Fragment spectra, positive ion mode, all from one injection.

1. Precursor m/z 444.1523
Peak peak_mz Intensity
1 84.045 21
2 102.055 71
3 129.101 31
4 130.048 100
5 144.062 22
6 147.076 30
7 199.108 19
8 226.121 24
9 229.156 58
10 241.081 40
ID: By mass alone: 102.055 C4H8NO2+, 84.045 C4H6NO+. Often a marker: 84.045 (glutamate or glutamine fragment); isomers are possible. Formula: undetermined. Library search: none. RT = 121 s

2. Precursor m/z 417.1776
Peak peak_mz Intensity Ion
1 125.070 38 C6H9N2O+
2 144.080 24 C10H10N+
3 159.091 100 C10H11N2+
4 160.094 12
5 170.059 18 C11H8NO+
6 256.145 46
7 284.141 17
8 303.098 83
9 304.099 18
10 320.123 13 C15H18N3O5+ (C5H7NO lost)
ID: [M+H]+ of C20H24N4O6; probably O=C(O)CC(NC(=O)C(Cc1c[nH]c2ccccc12)NC(=O)C1CCCN1)C(=O)O or a near isomer. RT = 123 s.
Ranked candidates for C20H24N4O6 [M+H]+: 75% O=C(O)CC(NC(=O)C(Cc1c[nH]c2ccccc12)NC(=O)C1CCCN1)C(=O)O; 25% other

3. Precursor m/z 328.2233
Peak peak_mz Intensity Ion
1 86.095 53 C5H12N+
2 87.098 4
3 116.069 100 C5H10NO2+
4 117.073 6
5 185.164 79 C10H21N2O+
6 186.168 12
7 213.158 6 C11H21N2O2+
8 229.153 8 C11H21N2O3+ (C5H9NO lost)
ID: Tentatively Leu-Val-Pro, CC(C)CC(N)C(=O)NC(C(=O)N1CCCC1C(=O)O)C(C)C or a related isomer (C16H29N3O4, [M+H]+). Class: Carboxylic acids and derivatives. RT = 123 s.
Ranked candidates for C16H29N3O4 [M+H]+: 10% Ile-Val-Pro, CCC(C)C(N)C(=O)NC(C(=O)N1CCCC1C(=O)O)C(C)C; 8% Val-Ile-Pro, CCC(C)C(NC(=O)C(N)C(C)C)C(=O)N1CCCC1C(=O)O; 6% Leu-Val-Pro, CC(C)CC(N)C(=O)NC(C(=O)N1CCCC1C(=O)O)C(C)C; 4% Val-Leu-Pro, CC(C)CC(NC(=O)C(N)C(C)C)C(=O)N1CCCC1C(=O)O; 72% other

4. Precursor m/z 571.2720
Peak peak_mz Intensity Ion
1 185.056 13
2 187.107 100 C8H15N2O3+
3 188.111 10
4 240.098 13 C10H14N3O4+
5 244.127 8 C10H18N3O4+
6 258.110 15
7 268.093 60
8 286.104 33
9 339.169 9
10 367.164 13 C21H23N2O4+
ID: Ion C24H39N6O10+, likely [M+H]+ of C24H38N6O10; structure open. RT = 126 s

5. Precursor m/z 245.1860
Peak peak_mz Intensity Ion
1 84.042 43
2 85.036 19
3 86.095 100 C5H12N+
4 110.074 15
5 129.067 19
6 129.103 10 C6H13N2O+
7 130.067 18
8 141.107 13
9 197.128 25 C10H17N2O2+ (C2H8O lost)
10 198.136 14
ID: Ion C12H25N2O3+, likely [M+H]+ of C12H24N2O3; structure open. Class: Carboxylic acids and derivatives. RT = 127 s

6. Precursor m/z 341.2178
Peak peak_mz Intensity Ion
1 110.069 28
2 120.081 13 C8H10N+
3 129.100 44
4 130.087 24 C6H12NO2+
5 147.113 20 C6H15N2O2+
6 180.073 15
7 197.127 14 C10H17N2O2+
8 244.165 100 C11H22N3O3+ (C5H7NO lost)
9 245.172 12
10 341.214 28 C16H29N4O4+ (precursor)
ID: Ion C16H29N4O4+, likely [M+H]+ of C16H28N4O4; structure open. This scan alone may not settle the call. RT = 129 s.
Ranked candidates for C16H28N4O4 [M+H]+: 14% prolylprolyllysine, NCCCCC(NC(=O)C1CCCN1C(=O)C1CCCN1)C(=O)O; 86% other

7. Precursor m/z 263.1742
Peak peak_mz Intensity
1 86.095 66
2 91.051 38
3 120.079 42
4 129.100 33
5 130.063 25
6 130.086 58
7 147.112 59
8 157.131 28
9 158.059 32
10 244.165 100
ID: By mass alone: 86.095 C5H12N+. Formula: undetermined. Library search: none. RT = 131 s

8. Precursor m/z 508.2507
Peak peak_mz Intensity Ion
1 110.070 100 C5H8N3+
2 209.103 20
3 227.114 83 C9H15N4O3+
4 228.117 10
5 391.209 51 C18H27N6O4+
6 392.212 10
7 419.204 34 C19H27N6O5+ (C3H7NO2 lost)
8 420.205 8
9 437.215 8
10 508.251 94 C22H34N7O7+ (precursor)
ID: Ion C22H34N7O7+, likely [M+H]+ of C22H33N7O7; structure open. Class: Polypeptides. RT = 132 s.
Ranked candidates for C22H33N7O7 [M+H]+: 12% CC(C)CC(NC(=O)CNC(=O)C1CCC(=O)N1)C(=O)NC(Cc1cnc[nH]1)C(=O)NC(C)C(=O)O (in silico); 7% CCC(C)C(NC(=O)CNC(=O)C1CCC(=O)N1)C(=O)NC(Cc1cnc[nH]1)C(=O)NC(C)C(=O)O (in silico); 81% other

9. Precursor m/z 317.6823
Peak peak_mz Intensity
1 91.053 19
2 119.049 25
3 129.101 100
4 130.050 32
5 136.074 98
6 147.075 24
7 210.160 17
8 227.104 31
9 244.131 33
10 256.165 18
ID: Formula: undetermined. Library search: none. RT = 133 s

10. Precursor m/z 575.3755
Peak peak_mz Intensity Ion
1 171.112 39 C8H15N2O2+
2 175.106 47 C7H15N2O3+
3 217.134 95 C13H17N2O+
4 226.120 36
5 229.154 44 C11H21N2O3+
6 245.130 46 C19H17+
7 288.193 57
8 331.162 67 C13H23N4O6+
9 376.192 30 C17H30NO8+
10 428.214 100
ID: Tentative composition C26H51N6O8+. RT = 134 s

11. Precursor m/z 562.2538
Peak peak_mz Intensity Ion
1 181.098 33
2 191.081 53 C10H11N2O2+
3 207.101 27 C12H15O3+
4 209.092 30 C10H13N2O3+
5 233.131 43
6 245.095 25
7 292.130 23
8 356.128 100
9 357.130 25
10 441.219 19 C21H33N2O8+
ID: Ion C23H40N5O9S+, likely [M+H]+ of C23H39N5O9S; structure open. Class: Polypeptides. RT = 137 s

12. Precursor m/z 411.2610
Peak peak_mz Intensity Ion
1 110.070 3
2 116.070 12 C5H10NO2+
3 171.147 10 C9H19N2O+
4 213.123 100 C10H17N2O3+
5 214.126 11
ID: [M+H]+ of C20H34N4O5; probably CC(C)C(N)C(=O)NC(C(=O)N1CCCC1C(=O)N1CCCC1C(=O)O)C(C)C or a near isomer. Class: Polypeptides. RT = 137 s.
Ranked candidates for C20H34N4O5 [M+H]+: 78% CC(C)C(N)C(=O)NC(C(=O)N1CCCC1C(=O)N1CCCC1C(=O)O)C(C)C; 22% other

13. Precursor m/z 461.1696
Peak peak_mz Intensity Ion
1 84.043 7 C4H6NO+
2 102.053 23 C4H8NO2+
3 155.081 11 C7H11N2O2+
4 167.082 100 C8H11N2O2+
5 168.083 13
6 195.075 6 C9H11N2O3+
7 201.087 64 C8H13N2O4+
8 202.091 4
9 215.085 18
10 243.080 10
ID: Tentative composition C18H29N4O8S+. RT = 138 s

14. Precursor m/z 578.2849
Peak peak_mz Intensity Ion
1 185.092 26 C8H13N2O3+
2 203.103 14 C8H15N2O4+
3 229.154 100 C11H21N2O3+
4 259.074 15
5 268.130 16
6 312.191 21
7 332.128 23 C13H22N3O5S+
8 350.138 18 C13H24N3O6S+
9 376.191 29
10 514.286 19
ID: Ion C24H44N5O9S+, likely [M+H]+ of C24H43N5O9S; structure open. RT = 139 s

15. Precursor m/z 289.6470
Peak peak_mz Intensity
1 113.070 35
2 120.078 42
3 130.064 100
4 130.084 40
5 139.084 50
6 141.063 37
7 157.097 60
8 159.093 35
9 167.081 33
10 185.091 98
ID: Formula: undetermined. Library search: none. RT = 140 s

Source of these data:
Source: Staphylococcus aureus
MS platform: impact
Sample metadata: method: positive polarity, MS2; strain: D712; medium: CA-MHB; time: 3.00 h
Data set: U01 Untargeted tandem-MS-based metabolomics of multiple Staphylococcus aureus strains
